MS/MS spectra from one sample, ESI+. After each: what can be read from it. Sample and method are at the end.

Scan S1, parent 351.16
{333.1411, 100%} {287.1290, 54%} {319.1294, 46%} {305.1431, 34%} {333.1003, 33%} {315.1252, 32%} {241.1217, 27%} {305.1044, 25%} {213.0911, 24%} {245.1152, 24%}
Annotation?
Formula: undetermined. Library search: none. Observed at 3.7 min.

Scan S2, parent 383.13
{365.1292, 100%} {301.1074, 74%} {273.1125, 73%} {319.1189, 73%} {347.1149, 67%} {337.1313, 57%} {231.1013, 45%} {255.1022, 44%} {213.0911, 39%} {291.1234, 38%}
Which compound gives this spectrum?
Probably not a sample metabolite as such: calcium adduct ion, CaC18H28O4Cl+. Confidence 0.62. Observed at 3.5 min.

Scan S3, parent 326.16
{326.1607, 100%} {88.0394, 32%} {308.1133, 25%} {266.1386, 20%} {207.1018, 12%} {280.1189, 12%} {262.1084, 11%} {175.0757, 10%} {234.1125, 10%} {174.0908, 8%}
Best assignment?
By mass alone: 88.0394 C3H6NO2+. Formula: undetermined. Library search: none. Observed at 3.6 min.

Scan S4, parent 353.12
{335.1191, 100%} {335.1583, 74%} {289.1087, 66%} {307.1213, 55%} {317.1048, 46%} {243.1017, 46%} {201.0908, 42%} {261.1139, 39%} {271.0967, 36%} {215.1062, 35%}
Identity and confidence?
Probably not a sample metabolite as such: calcium adduct ion, CaC15H25N2O3S+. Confidence 0.66. Observed at 3.5 min.

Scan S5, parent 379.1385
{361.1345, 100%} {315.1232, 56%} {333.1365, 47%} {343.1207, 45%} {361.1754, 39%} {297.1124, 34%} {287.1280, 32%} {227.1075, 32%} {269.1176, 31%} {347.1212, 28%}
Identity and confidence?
Formula: undetermined. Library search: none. Observed at 3.7 min.

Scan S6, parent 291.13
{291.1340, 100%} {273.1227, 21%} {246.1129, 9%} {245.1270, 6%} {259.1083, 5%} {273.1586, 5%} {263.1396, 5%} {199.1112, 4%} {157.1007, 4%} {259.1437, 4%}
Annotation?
Formula: undetermined. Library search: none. Observed at 3.4 min.

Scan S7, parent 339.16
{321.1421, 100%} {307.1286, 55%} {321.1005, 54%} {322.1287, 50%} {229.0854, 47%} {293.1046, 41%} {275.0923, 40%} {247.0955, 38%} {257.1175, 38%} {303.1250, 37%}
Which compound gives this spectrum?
Probably not a sample metabolite as such: calcium adduct ion, CaC15H27N2O4+. Confidence 0.58. Observed at 3.6 min.

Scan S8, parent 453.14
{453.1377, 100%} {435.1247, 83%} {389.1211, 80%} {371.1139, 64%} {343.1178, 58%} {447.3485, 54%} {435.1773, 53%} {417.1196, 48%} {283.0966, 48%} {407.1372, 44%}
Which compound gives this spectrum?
Formula: undetermined. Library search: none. Observed at 3.7 min.

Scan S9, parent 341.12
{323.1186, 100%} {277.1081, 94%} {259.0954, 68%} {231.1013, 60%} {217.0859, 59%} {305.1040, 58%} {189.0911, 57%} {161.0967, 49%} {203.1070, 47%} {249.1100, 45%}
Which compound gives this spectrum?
Probably not a sample metabolite as such: calcium adduct ion, CaC14H25N2O3S+. Confidence 0.59. Observed at 3.5 min.

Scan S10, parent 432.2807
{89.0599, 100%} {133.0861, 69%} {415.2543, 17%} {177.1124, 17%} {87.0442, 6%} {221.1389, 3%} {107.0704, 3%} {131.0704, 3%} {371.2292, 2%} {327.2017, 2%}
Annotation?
By mass alone: 89.0599 C4H9O2+, 87.0442 C4H7O2+. Commonly read as 89.0599 (polyethylene glycol unit), though other structures fit. Formula: undetermined. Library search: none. Observed at 3.8 min.

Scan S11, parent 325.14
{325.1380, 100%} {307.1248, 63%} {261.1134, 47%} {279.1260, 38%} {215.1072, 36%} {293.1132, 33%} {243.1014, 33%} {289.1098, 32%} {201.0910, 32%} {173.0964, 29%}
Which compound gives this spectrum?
Formula: undetermined. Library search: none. Observed at 3.7 min.

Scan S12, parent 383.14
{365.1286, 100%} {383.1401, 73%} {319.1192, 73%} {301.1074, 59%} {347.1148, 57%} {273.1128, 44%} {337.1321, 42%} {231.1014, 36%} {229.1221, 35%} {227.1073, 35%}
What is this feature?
Probably not a sample metabolite as such: calcium adduct ion, CaC12H29N3O6S+. Confidence 0.73. Observed at 3.4 min.

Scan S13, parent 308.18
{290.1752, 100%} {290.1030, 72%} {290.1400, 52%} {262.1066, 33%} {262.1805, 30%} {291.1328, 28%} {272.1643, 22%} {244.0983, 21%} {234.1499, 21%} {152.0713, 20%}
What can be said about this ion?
Formula: undetermined. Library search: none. Observed at 3.4 min.

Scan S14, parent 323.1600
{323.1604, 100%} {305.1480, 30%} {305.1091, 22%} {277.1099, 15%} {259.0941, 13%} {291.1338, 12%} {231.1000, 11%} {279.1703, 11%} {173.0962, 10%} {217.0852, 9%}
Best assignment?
Formula: undetermined. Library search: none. Observed at 3.6 min.

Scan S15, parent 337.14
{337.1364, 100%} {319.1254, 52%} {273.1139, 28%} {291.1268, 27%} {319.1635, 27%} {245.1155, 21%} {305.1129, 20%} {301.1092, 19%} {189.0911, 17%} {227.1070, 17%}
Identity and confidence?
Formula: undetermined. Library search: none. Observed at 3.8 min.

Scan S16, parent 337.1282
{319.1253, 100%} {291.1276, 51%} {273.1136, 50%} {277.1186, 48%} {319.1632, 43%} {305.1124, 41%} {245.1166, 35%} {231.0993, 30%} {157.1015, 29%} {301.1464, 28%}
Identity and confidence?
Formula: undetermined. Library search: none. Observed at 3.7 min.

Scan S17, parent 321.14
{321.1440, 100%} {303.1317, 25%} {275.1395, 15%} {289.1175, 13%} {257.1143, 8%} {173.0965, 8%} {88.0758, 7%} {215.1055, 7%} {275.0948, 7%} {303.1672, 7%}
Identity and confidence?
By mass alone: 88.0758 C4H10NO+. Formula: undetermined. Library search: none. Observed at 3.6 min.

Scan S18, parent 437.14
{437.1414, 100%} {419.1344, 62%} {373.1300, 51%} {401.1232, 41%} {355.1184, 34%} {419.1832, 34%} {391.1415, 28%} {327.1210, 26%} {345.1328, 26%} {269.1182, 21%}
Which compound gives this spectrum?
Likely metal adduct ion. Confidence 0.80. Observed at 3.7 min.

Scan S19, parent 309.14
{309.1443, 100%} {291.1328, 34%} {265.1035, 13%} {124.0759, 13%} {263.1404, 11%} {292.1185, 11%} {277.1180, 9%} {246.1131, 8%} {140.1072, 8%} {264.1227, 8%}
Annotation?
Probably not a sample metabolite as such: calcium adduct ion, CaC10H27N3O3S+. Confidence 0.53. Observed at 3.4 min.

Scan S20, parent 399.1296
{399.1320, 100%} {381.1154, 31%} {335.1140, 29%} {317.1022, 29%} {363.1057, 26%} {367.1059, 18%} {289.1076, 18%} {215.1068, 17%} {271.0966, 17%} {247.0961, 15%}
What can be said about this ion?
Probably not a sample metabolite as such: calcium adduct ion, CaC15H28O8Na+. Confidence 0.84. Observed at 3.6 min.

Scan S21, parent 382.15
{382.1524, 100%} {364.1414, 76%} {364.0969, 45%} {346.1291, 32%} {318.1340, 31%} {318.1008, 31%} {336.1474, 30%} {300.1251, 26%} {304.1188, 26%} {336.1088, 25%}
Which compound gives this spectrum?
Formula: undetermined. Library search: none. Observed at 3.4 min.

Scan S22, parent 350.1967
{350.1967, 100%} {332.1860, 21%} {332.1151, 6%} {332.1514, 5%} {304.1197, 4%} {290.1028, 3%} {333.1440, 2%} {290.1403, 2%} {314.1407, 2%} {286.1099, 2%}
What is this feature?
Formula: undetermined. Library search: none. Observed at 3.6 min.

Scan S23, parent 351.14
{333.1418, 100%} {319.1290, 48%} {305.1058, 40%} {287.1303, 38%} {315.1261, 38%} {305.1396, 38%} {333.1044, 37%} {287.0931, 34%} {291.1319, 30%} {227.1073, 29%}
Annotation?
Probably not a sample metabolite as such: calcium adduct ion, CaC18H28O2Cl+. Confidence 0.57. Observed at 3.4 min.

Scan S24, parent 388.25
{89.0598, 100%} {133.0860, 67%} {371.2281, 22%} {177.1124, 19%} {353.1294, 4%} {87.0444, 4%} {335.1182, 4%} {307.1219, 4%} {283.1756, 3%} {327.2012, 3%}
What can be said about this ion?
By mass alone: 89.0598 C4H9O2+. Commonly read as 89.0598 (polyethylene glycol unit), though other structures fit. Formula: undetermined. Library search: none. Observed at 3.5 min.

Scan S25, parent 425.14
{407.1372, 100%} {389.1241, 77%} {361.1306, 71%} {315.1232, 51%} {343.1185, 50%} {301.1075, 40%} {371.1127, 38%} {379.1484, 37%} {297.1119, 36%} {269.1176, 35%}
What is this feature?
Probably not a sample metabolite as such: calcium adduct ion, CaC15H31NO8S+. A better scan would help confirm this. Confidence 0.68. Observed at 3.5 min.

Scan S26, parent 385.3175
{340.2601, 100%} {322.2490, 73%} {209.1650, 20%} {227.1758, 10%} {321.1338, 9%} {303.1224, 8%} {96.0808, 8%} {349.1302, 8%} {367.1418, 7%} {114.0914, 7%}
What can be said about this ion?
By mass alone: 96.0808 C6H10N+. Formula: undetermined. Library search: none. Observed at 3.7 min.

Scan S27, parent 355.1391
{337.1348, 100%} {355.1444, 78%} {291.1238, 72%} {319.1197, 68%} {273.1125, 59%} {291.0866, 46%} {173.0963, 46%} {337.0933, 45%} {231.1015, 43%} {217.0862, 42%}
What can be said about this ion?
Formula: undetermined. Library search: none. Observed at 3.5 min.

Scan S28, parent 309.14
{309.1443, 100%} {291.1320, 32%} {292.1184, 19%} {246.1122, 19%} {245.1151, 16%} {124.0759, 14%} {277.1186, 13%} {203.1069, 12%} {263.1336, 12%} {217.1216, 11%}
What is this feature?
Formula: undetermined. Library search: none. Observed at 3.7 min.

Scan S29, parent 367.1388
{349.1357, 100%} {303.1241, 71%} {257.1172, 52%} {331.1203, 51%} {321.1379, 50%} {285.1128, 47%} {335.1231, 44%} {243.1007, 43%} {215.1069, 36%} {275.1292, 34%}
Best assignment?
Formula: undetermined. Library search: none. Observed at 3.7 min.

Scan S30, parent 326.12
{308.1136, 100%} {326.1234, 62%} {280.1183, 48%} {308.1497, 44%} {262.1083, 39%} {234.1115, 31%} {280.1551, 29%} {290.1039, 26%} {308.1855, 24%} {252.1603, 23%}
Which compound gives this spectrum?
Formula: undetermined. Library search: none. Observed at 3.4 min.

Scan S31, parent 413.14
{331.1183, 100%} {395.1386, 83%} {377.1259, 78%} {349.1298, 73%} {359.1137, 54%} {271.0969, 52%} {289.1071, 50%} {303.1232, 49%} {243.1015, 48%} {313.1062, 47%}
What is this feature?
Probably not a sample metabolite as such: calcium adduct ion, CaC14H31NO8S+. Confidence 0.86. Observed at 3.5 min.

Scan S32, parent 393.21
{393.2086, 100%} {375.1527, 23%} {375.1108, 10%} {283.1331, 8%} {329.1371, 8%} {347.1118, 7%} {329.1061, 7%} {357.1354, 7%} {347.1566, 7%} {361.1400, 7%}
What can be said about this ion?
Probably not a sample metabolite as such: calcium adduct ion, CaC16H37N2O4S+. Confidence 0.59. Observed at 3.6 min.

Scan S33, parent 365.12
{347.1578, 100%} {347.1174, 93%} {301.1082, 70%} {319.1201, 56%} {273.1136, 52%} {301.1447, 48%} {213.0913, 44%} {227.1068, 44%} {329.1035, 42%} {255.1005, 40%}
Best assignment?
Formula: undetermined. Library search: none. Observed at 3.7 min.

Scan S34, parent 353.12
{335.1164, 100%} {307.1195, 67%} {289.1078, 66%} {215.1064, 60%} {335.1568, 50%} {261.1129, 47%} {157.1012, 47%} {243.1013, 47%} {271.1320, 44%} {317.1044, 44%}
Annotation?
Formula: undetermined. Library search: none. Observed at 3.8 min.

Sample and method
Source given for the study: environmental samples
Mass spectrometer: Q Exactive
Preparation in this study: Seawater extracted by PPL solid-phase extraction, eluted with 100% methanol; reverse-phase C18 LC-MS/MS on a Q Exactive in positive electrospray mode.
Sample: method: C18 reverse phase, positive ESI, Q Exactive; material: seawater dissolved organic matter; extract: PPL solid-phase extraction, methanol elution; latitude and longitude as deposited: 34.85 N, 121.48 W
Title: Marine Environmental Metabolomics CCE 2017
